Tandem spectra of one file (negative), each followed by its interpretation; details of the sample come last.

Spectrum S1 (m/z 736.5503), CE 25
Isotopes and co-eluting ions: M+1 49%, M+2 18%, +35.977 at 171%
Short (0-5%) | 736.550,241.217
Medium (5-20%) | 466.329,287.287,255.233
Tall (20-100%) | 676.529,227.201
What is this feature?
Probably PC O-30:0, C38H78NO7P, as [M+HCOO]-. Confidence 0.70. Retention time: 540 s.
Assigned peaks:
  227.201 C14H27O2-
  241.217 C15H29O2-
  255.233 C16H31O2-
  466.329 C23H49NO6P-
  676.529 C37H75NO7P- (loss of C2H4O2)
  736.550 C39H79NO9P- precursor

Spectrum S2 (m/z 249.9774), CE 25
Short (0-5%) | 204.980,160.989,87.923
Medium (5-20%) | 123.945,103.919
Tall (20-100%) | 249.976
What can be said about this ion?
Reads as inorganic or metal-containing ion. Confidence 0.80. Retention time: 522 s.

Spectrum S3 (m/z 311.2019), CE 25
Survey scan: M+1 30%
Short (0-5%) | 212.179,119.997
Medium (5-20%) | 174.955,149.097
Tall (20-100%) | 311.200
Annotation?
Tentative composition C21H27O2-. Retention time: 626 s.

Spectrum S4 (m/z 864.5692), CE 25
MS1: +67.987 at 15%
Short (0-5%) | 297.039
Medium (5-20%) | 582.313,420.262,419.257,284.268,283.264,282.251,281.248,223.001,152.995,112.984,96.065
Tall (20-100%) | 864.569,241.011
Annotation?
Composition C45H84O13P-; not identified further. What was isolated is the M+1 isotope of that ion. Retention time: 546 s.

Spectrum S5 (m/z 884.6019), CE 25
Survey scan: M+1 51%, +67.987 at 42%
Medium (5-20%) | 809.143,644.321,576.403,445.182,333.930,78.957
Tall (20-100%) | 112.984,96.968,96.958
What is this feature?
Tentative composition C48H87NO11P-. Some main peaks are unassigned, so the spectrum may be mixed. Retention time: 634 s.

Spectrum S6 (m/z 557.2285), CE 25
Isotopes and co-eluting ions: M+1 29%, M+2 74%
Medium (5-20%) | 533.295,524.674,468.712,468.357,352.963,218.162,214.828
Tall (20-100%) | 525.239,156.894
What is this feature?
Ranked ion formulas (unconfirmed): C32H33N2O7- (score 0.09, explains 24%). Retention time: 491 s.

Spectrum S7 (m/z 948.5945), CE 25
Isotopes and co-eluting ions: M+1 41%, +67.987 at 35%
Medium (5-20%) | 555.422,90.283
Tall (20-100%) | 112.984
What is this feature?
Tentative composition C50H88NNaO12P-. Another ion of the same compound would help confirm this. Retention time: 563 s.

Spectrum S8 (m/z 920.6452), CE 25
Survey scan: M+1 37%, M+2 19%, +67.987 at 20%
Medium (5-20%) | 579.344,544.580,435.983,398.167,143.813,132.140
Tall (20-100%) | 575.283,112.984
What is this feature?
Tentative composition C50H91NNaO12-. Another ion of the same compound would help confirm this. Retention time: 663 s.

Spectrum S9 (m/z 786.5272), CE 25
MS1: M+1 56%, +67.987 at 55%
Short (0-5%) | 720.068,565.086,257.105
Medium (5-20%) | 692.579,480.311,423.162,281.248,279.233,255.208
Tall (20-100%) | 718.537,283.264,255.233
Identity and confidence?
A weak lead: PE 34:0, C39H78NO8P, [M-H+HCOONa]-. Another ion of the same compound would help confirm this. Confidence 0.56. Retention time: 648 s.
Assigned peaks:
  255.233 C16H31O2-
  279.233 C18H31O2-
  281.248 C18H33O2-
  283.264 C18H35O2-

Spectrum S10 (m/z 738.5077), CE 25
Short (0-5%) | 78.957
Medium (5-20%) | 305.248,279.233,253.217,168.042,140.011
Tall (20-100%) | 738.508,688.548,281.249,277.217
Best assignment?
Composition C41H73NO8P-; not identified further. Confidence 0.99. The spectrum may be mixed. Retention time: 489 s.
Assigned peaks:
  140.011 C2H7NO4P-
  168.042 C4H11NO4P-
  253.217 C16H29O2-
  277.217 C18H29O2-
  279.233 C18H31O2-
  281.249 C18H33O2-
  305.248 C20H33O2-
  738.508 C41H73NO8P- precursor

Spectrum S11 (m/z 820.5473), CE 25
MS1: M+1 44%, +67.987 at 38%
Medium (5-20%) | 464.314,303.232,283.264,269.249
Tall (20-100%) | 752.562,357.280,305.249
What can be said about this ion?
Probably PE O-38:4, C43H80NO7P, as [M-H+HCOONa]-. Another ion of the same compound would help confirm this. Confidence 0.82. Retention time: 653 s.
Assigned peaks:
  269.249 C17H33O2-
  283.264 C18H35O2-
  305.249 C20H33O2-
  357.280 C24H37O2-
  752.562 C43H79NO7P- (loss of CHNaO2)

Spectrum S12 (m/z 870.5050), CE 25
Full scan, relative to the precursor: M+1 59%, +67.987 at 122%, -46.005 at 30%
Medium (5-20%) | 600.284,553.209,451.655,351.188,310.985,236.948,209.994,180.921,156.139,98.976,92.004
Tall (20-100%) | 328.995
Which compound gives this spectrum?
Tentative composition C46H78ClNO10P-. Another ion of the same compound would help confirm this. Retention time: 475 s.

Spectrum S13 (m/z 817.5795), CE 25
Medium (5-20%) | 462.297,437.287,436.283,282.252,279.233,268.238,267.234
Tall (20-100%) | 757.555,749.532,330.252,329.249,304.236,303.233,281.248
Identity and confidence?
Tentative composition C44H83NO10P-. The spectrum may be mixed. Retention time: 556 s.

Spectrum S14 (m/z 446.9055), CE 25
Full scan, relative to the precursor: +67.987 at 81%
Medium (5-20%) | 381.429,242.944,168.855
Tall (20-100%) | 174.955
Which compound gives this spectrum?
Reads as inorganic or metal-containing ion. Confidence 0.65. Retention time: 467 s.

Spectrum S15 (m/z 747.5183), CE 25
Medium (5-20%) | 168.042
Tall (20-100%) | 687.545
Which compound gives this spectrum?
Composition C40H76O10P-; not identified further. This scan alone may not settle the call. The spectrum may be mixed. Retention time: 483 s.

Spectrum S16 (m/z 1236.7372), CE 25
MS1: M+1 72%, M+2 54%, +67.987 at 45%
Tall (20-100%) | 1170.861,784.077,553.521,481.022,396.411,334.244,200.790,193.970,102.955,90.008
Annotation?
Tentative composition C61H112ClNNaO20-. Another ion of the same compound would help confirm this. Some main peaks are unassigned, so the spectrum may be mixed. Retention time: 676 s.

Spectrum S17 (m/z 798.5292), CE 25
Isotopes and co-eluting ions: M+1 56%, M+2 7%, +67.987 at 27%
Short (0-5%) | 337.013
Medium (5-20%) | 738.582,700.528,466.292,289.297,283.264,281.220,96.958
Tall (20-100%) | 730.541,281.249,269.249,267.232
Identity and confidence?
A weak lead: PE 35:1, C40H78NO8P, [M-H+HCOONa]-. Another ion of the same compound would help confirm this. Confidence 0.65. Retention time: 621 s.
Assigned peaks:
  267.232 C17H31O2-
  269.249 C17H33O2-
  281.249 C18H33O2-
  283.264 C18H35O2-
  730.541 C40H77NO8P- (loss of CHNaO2)

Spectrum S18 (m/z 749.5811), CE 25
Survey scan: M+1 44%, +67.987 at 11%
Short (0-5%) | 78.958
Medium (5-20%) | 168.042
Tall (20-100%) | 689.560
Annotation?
Likely formula C39H81N2O6P ([M+HCOO]-, ion C40H82N2O8P-). Likely class: Sphingolipids. Confidence 0.92. Retention time: 511 s.
Assigned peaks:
  168.042 C4H11NO4P-
  689.560 C38H78N2O6P- (loss of C2H4O2)

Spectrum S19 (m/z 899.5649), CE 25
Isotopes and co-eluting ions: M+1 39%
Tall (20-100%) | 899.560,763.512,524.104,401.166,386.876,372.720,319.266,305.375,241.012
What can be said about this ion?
Composition C48H84O13P-; not identified further. This scan alone may not settle the call. Retention time: 499 s.

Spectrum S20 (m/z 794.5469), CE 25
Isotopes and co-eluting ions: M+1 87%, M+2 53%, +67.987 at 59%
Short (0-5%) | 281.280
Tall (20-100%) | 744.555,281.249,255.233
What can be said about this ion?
Tentative composition C42H82ClNO8P-. Confidence 0.63. Retention time: 566 s.
Assigned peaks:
  255.233 C16H31O2-
  281.249 C18H33O2-

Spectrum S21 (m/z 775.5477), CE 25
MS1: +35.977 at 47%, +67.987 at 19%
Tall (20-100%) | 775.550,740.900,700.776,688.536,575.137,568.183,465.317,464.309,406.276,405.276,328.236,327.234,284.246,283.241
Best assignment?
Composition C45H77NO7P-; not identified further. What was isolated is the M+1 isotope of that ion. Retention time: 616 s.

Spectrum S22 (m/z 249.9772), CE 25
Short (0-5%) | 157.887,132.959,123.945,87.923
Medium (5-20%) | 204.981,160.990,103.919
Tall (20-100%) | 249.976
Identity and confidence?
Reads as inorganic or metal-containing ion. Confidence 0.80. Retention time: 554 s.

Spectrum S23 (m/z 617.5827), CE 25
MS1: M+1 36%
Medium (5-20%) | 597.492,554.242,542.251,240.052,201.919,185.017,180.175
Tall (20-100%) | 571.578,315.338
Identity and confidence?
Ranked ion formulas (unconfirmed): C36H77N2O5- (score 0.54, explains 50%). Under C36H77N2O5-: fragments: 571.578 C35H75N2O3-, 315.338 C19H43N2O-, 180.175 C12H22N-. Retention time: 580 s.

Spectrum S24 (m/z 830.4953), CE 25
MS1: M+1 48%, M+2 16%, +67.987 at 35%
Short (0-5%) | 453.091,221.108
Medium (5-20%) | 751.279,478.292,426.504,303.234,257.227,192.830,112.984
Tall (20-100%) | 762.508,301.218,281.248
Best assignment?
Probably PE 38:6, C43H74NO8P, as [M-H+HCOONa]-. Another ion of the same compound would help confirm this. Confidence 0.87. Retention time: 481 s.
Assigned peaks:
  257.227 C19H29-
  281.248 C18H33O2-
  301.218 C20H29O2-
  478.292 C21H46NNaO7P-
  762.508 C43H73NO8P- (loss of CHNaO2)

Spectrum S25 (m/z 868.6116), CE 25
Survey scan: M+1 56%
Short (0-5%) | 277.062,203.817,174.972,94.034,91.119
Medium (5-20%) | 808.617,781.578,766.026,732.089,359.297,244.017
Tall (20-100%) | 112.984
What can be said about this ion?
Tentative composition C46H87NNaO12-. Another ion of the same compound would help confirm this. Retention time: 653 s.

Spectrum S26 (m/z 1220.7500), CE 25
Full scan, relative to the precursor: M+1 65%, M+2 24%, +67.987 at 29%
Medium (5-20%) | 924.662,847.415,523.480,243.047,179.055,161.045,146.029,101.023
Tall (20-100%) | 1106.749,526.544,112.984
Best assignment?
Tentative composition C60H111NNaO22-. Another ion of the same compound would help confirm this. Retention time: 678 s.

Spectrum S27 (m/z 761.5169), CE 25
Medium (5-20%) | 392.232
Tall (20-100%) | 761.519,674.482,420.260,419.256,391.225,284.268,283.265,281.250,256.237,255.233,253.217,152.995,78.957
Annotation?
Composition C40H75NO10P-; not identified further. What was isolated is the M+1 isotope of that ion. The spectrum may be mixed. Retention time: 509 s.

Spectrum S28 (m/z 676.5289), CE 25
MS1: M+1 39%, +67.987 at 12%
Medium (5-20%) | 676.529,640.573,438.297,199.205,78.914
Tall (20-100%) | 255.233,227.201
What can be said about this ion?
Likely formula C37H76NO7P ([M-H]-, ion C37H75NO7P-). Confidence 0.99. Retention time: 632 s.
Assigned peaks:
  227.201 C14H27O2-
  255.233 C16H31O2-
  676.529 C37H75NO7P- precursor

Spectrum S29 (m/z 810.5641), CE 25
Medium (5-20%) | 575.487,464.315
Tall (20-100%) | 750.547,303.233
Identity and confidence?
Likely formula C44H80NO7P ([M+HCOO]-, ion C45H81NO9P-). Likely class: Glycerophospholipids. This scan alone may not settle the call. Confidence 0.90. Retention time: 534 s.
Assigned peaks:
  303.233 C20H31O2-
  464.315 C23H47NO6P-

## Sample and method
Source: Homo sapiens
Acquired on: Thermo Q Exactive Orbitrap
Method: negative ion mode
Extract: methanol-chloroform lipid extraction
Material: renal cancer cells
Medium: DMEM with 10% fetal bovine serum
Genotype: STBD1 knockdown (shSTBD1)
Strain: RCC4
Data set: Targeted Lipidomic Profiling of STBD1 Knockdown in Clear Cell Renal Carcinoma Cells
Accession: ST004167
